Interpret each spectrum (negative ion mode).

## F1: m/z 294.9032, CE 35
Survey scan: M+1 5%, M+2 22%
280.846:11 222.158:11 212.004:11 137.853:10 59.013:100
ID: Likely salt cluster ion: C4H6O8ClK2-. This scan alone may not settle the call. Confidence 0.93. It comes off at 768 s.

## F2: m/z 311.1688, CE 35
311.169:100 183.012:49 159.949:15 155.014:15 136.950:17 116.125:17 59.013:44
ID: Tentative composition C17H27O3S-. This scan alone may not settle the call. Confidence 0.81. The spectrum may be mixed. It comes off at 766 s.
Assigned peaks: m/z 59.013 C2H3O2- | m/z 183.012 C8H7O3S- | m/z 311.169 precursor

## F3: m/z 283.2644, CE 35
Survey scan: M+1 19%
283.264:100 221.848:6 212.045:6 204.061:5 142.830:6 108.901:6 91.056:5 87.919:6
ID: Tentative composition C18H35O2-. It comes off at 759 s.

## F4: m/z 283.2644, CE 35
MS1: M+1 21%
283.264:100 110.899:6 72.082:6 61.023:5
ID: Composition C18H35O2-; not identified further. This scan alone may not settle the call. It comes off at 765 s.

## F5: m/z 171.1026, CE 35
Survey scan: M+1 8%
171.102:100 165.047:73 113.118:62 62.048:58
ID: Tentative composition C9H15O3-. Some main peaks are unassigned, so the spectrum may be mixed. It comes off at 761 s.

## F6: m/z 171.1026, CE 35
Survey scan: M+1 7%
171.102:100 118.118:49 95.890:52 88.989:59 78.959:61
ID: Tentative composition C9H15O3-. Some main peaks are unassigned, so the spectrum may be mixed. It comes off at 766 s.

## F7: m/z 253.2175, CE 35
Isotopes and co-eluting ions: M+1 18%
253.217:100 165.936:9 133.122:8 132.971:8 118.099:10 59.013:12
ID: Tentative composition C16H29O2-. This scan alone may not settle the call. It comes off at 765 s.

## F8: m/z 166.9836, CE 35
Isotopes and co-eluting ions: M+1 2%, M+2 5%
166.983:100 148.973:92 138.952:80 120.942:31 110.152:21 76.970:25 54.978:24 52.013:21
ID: Reads as inorganic or metal-containing ion. Confidence 0.80. It comes off at 765 s.

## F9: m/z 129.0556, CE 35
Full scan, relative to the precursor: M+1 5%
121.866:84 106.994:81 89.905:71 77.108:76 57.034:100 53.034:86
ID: Tentative composition C6H9O3-. Some main peaks are unassigned, so the spectrum may be mixed. It comes off at 762 s.

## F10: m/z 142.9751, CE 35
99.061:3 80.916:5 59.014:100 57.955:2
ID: Tentative composition C2H4ClO5-. This ion alone may not settle the call. Confidence 0.68. The spectrum may be mixed. It comes off at 759 s.

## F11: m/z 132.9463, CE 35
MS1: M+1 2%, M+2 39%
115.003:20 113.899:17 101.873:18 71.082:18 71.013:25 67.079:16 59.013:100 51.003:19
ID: No confident match or formula. It comes off at 759 s.

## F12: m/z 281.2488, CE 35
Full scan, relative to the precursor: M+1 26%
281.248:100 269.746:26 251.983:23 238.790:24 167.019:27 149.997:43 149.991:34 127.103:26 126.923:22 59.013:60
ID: Tentative composition C18H33O2-. This scan alone may not settle the call. Some main peaks are unassigned, so the spectrum may be mixed. It comes off at 769 s.

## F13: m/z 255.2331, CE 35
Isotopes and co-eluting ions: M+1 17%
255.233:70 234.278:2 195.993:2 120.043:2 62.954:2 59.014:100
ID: C16H31O2-; most likely C16H32O2 as [M-H]-. No structure assigned. Confidence 0.73. It comes off at 764 s.
Candidates for C16H32O2 [M-H]-, with the chance of each: 0.25 Tetradecyl acetate, CCCCCCCCCCCCCCOC(C)=O | 0.75 not listed
Assigned peaks: m/z 59.014 C2H3O2- | m/z 255.233 precursor

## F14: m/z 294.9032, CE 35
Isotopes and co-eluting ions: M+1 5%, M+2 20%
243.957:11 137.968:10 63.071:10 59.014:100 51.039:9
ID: Likely salt cluster ion: C4H6O8ClK2-. This scan alone may not settle the call. Confidence 0.93. It comes off at 762 s.

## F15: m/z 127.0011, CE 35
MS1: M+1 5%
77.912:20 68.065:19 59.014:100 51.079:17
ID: Tentative composition C3H4NaO4-. This ion alone may not settle the call. Confidence 0.73. It comes off at 768 s.
Assigned peaks: m/z 59.014 C2H3O2-

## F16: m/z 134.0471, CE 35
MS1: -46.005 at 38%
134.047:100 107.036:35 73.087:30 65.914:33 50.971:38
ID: Composition C5H4N5-; not identified further. This scan alone may not settle the call. It comes off at 761 s.

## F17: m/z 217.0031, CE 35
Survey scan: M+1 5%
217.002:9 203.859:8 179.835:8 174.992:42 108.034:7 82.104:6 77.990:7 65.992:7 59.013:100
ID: Mass differences fit C2H2O to 174.992. It comes off at 759 s.

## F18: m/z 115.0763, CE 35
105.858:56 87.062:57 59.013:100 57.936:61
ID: Tentative composition C6H11O2-. Some main peaks are unassigned, so the spectrum may be mixed. The spectrum may be mixed. It comes off at 761 s.

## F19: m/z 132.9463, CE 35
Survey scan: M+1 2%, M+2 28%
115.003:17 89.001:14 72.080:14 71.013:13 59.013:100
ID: Not annotated. It comes off at 764 s.

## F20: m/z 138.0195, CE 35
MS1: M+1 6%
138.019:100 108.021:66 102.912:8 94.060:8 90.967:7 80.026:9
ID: C6H4NO3-; most likely C6H5NO3 as [M-H]-. No structure assigned. It comes off at 758 s.

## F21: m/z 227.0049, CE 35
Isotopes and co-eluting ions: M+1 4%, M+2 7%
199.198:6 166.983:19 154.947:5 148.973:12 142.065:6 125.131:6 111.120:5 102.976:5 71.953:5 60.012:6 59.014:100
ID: Mass differences fit C2H4O2 to 166.983. Ranked ion formulas (unconfirmed): C6H11O5S2- 0.14. It comes off at 765 s.

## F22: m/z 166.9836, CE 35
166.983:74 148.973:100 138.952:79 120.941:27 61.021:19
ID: Reads as inorganic or metal-containing ion. This scan alone may not settle the call. Confidence 0.78. It comes off at 759 s.

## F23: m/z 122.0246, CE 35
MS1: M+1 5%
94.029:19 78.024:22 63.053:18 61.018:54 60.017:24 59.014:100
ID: C6H4NO2-; most likely C6H5NO2 as [M-H]-. No structure assigned. It comes off at 759 s.

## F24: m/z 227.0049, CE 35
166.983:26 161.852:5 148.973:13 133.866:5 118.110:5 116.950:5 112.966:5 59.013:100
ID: Ranked ion formulas (unconfirmed): C6H11O5S2- 0.13. The spectrum may be mixed. It comes off at 759 s.

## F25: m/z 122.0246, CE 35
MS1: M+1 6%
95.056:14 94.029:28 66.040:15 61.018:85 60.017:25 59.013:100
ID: C6H4NO2-; most likely C6H5NO2 as [M-H]-. No structure assigned. It comes off at 765 s.

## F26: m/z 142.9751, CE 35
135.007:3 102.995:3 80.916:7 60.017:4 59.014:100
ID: Tentative composition C2H4ClO5-. This ion alone may not settle the call. Confidence 0.74. The spectrum may be mixed. It comes off at 764 s.

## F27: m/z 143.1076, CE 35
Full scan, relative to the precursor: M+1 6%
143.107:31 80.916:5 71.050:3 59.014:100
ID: C8H15O2-; most likely C8H16O2 as [M-H]-. No structure assigned. Confidence 0.79. It comes off at 762 s.
Candidates for C8H16O2 [M-H]-, with the chance of each: 0.15 Hexyl acetate, CCCCCCOC(C)=O | 0.10 octanoate, CCCCCCCC(=O)O | 0.75 not listed
Assigned peaks: m/z 59.014 C2H3O2- | m/z 143.107 precursor

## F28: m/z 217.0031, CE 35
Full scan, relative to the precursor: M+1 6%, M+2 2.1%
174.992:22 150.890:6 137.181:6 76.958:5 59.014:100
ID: Mass differences fit C2H2O to 174.992. It comes off at 764 s.

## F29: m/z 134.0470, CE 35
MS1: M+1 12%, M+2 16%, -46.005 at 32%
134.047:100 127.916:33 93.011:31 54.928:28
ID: Tentative composition C5H4N5-. This scan alone may not settle the call. It comes off at 766 s.

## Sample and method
Organism or sample type: Vibrio cholerae
MS platform: Thermo Fusion Orbitrap
Strain: N16961 background
Material: bacterial cells
Method: hilic neg
Sample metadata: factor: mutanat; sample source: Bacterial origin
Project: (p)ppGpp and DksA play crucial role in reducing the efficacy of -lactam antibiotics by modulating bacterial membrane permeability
